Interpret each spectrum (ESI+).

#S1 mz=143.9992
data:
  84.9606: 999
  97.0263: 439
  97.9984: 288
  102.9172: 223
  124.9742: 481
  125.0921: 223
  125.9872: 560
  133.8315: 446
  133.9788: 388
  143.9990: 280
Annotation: Reads as inorganic or metal-containing ion. Confidence 0.65. Observed at 1.4 min.

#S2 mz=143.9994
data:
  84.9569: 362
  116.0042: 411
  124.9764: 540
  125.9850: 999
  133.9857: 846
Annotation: Reads as inorganic or metal-containing ion. Confidence 0.65. Observed at 1.4 min.

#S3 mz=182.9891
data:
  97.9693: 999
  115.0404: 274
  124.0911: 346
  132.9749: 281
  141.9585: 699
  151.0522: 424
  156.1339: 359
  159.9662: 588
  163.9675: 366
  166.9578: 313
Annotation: Reads as inorganic or metal-containing ion. Confidence 0.65. Observed at 1.6 min.

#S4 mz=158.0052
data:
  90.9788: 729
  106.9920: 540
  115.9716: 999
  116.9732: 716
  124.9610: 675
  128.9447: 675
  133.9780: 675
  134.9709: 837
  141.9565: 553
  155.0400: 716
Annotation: Reads as inorganic or metal-containing ion. Confidence 0.65. Observed at 1.6 min.

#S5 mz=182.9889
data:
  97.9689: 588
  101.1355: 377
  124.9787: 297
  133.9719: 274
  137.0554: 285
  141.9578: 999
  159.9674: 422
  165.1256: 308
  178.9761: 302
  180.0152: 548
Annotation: Reads as inorganic or metal-containing ion. This scan alone may not settle the call. Confidence 0.78. Observed at 1.7 min.

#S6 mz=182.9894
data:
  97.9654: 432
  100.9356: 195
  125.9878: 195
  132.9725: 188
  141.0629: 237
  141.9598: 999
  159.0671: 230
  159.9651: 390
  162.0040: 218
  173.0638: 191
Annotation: Reads as inorganic or metal-containing ion. Confidence 0.65. Observed at 1.7 min.

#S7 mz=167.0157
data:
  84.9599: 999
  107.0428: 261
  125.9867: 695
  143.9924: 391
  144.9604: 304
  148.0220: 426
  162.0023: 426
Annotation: Reads as inorganic or metal-containing ion. Confidence 0.80. Observed at 1.9 min.

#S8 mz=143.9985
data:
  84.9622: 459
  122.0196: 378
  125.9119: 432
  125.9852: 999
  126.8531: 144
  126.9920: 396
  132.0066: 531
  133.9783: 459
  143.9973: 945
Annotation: Reads as inorganic or metal-containing ion. Confidence 0.65. Observed at 1.9 min.

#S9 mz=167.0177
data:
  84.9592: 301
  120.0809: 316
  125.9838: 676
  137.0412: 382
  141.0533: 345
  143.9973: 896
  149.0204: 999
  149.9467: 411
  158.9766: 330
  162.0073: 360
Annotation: Reads as inorganic or metal-containing ion. This scan alone may not settle the call. Confidence 0.77. Observed at 2.0 min.

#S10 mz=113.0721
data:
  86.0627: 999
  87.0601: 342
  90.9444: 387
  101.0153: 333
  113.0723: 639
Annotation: The ion is C5H9N2O+. This scan alone may not settle the call. Much of the strong signal is not assigned to this ion. Observed at 2.3 min.

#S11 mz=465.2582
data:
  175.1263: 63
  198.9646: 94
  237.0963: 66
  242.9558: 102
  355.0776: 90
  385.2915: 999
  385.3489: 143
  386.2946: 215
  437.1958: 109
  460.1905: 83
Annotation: [M+Na]+ of C20H43O8P; probably CCCCCCCCCCCCOCCOCCOCCOCCOP(=O)(O)O or a near isomer. Confidence 0.70. Observed at 6.2 min.
Chance of each structure for C20H43O8P [M+Na]+: CCCCCCCCCCCCOCCOCCOCCOCCOP(=O)(O)O (70%); none of these (30%)
Peak formulas, by exact mass: m/z 385.2915 C20H42NaO5+ (loss of HPO3)

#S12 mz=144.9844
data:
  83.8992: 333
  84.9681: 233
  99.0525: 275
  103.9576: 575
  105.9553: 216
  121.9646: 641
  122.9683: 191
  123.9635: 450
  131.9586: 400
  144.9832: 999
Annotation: Reads as inorganic or metal-containing ion. Confidence 0.80. Observed at 7.3 min.

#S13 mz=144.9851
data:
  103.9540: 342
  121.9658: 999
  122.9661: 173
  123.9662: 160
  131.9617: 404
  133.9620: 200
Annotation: Reads as inorganic or metal-containing ion. This scan alone may not settle the call. Confidence 0.70. Observed at 7.4 min.

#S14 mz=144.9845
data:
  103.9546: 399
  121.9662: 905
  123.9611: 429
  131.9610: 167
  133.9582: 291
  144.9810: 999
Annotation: Reads as inorganic or metal-containing ion. Confidence 0.80. Observed at 7.4 min.

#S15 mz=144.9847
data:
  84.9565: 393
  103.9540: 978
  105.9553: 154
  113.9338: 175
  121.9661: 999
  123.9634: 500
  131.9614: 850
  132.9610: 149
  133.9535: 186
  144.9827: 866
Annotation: Reads as inorganic or metal-containing ion. Confidence 0.80. Observed at 7.5 min.

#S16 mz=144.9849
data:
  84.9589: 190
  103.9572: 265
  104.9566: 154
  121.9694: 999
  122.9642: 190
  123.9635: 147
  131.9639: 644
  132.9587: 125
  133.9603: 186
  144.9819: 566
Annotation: Likely chromium adduct ion: CrC2H7NO3+. Confidence 0.86. Observed at 7.5 min.

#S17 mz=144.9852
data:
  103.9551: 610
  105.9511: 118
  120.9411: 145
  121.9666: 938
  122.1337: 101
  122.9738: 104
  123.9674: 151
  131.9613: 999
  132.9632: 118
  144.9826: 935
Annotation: Likely chromium adduct ion: CrC2H7NO3+. Confidence 0.86. Observed at 8.6 min.

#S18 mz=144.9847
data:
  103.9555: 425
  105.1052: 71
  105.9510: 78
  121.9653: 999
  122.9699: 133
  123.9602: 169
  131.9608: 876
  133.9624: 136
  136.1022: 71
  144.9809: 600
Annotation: Likely chromium adduct ion: CrC2H7NO3+. Confidence 0.86. Observed at 8.6 min.

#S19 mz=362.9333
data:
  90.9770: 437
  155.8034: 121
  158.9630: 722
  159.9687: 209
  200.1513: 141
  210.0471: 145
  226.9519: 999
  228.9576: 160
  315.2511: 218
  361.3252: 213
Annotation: Reads as inorganic or metal-containing ion. Confidence 0.65. Observed at 8.7 min.

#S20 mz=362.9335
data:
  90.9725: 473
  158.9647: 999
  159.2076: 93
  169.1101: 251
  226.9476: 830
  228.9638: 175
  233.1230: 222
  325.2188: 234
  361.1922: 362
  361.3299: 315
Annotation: Reads as inorganic or metal-containing ion. Confidence 0.80. Observed at 8.8 min.

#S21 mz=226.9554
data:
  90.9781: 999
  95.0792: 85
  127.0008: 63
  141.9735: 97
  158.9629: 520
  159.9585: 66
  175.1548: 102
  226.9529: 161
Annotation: Reads as inorganic or metal-containing ion. Confidence 0.65. Observed at 8.8 min.

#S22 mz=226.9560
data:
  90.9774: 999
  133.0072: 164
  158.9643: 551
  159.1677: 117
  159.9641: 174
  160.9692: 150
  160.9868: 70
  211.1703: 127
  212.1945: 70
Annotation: Reads as inorganic or metal-containing ion. This scan alone may not settle the call. Confidence 0.75. Observed at 9.0 min.

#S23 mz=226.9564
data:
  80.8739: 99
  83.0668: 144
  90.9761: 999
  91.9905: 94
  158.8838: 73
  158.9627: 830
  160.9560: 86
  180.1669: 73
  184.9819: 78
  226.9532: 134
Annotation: Reads as inorganic or metal-containing ion. Confidence 0.80. Observed at 9.0 min.

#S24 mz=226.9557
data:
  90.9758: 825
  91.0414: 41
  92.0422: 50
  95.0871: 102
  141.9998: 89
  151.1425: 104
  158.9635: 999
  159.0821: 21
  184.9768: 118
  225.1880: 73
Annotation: Reads as inorganic or metal-containing ion. This scan alone may not settle the call. Confidence 0.71. Observed at 9.2 min.

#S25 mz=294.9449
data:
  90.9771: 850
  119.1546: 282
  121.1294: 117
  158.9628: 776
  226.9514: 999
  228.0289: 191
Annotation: Likely salt cluster ion: C4O4F6Na3+. Confidence 0.97. Observed at 9.2 min.

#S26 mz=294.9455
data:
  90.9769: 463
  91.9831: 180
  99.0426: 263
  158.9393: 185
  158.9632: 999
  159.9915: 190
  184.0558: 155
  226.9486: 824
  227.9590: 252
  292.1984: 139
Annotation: Reads as inorganic or metal-containing ion. Confidence 0.80. Observed at 9.2 min.

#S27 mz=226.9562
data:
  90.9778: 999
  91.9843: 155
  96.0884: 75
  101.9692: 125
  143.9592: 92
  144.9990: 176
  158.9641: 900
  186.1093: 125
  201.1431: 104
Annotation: Reads as inorganic or metal-containing ion. This scan alone may not settle the call. Confidence 0.70. Observed at 9.2 min.

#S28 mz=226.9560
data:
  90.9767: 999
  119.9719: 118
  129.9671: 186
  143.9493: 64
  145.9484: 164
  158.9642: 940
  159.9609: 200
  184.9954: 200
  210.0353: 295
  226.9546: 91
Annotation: Reads as inorganic or metal-containing ion. Confidence 0.65. Observed at 9.3 min.

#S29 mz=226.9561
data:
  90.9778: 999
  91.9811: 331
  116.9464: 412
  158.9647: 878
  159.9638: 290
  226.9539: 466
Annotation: Reads as inorganic or metal-containing ion. Confidence 0.65. Observed at 9.3 min.

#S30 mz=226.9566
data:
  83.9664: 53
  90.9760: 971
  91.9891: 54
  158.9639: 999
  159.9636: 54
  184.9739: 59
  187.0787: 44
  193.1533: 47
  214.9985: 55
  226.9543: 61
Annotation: Reads as inorganic or metal-containing ion. This scan alone may not settle the call. Confidence 0.77. Observed at 9.3 min.

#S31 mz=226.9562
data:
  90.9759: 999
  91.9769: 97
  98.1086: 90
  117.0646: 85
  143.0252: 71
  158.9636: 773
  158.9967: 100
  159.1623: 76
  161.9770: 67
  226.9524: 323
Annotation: Reads as inorganic or metal-containing ion. Confidence 0.80. Observed at 9.3 min.

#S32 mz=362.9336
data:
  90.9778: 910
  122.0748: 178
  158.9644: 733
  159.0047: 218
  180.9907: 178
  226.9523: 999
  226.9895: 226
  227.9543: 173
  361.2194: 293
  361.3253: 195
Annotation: Reads as inorganic or metal-containing ion. Confidence 0.80. Observed at 9.4 min.

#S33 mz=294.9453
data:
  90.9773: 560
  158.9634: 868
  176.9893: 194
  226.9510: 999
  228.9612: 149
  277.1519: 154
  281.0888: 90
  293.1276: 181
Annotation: Reads as inorganic or metal-containing ion. Confidence 0.80. Observed at 9.4 min.

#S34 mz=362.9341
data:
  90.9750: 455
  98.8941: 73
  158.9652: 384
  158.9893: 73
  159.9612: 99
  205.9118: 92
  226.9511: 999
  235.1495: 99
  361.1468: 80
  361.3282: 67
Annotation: Reads as inorganic or metal-containing ion. Confidence 0.80. Observed at 9.4 min.

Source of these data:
Organism: Homo sapiens
Instrument: maXis
This injection: material: swab of mobile phone surface; method: C18 reverse phase, ESI positive, maXis; extract: ethanol-water (1:1)
Dataset: Trace detection of skin molecules on objects Volunteers 12-39 MS/MS Data
Tags: Skin, Phone, traces.
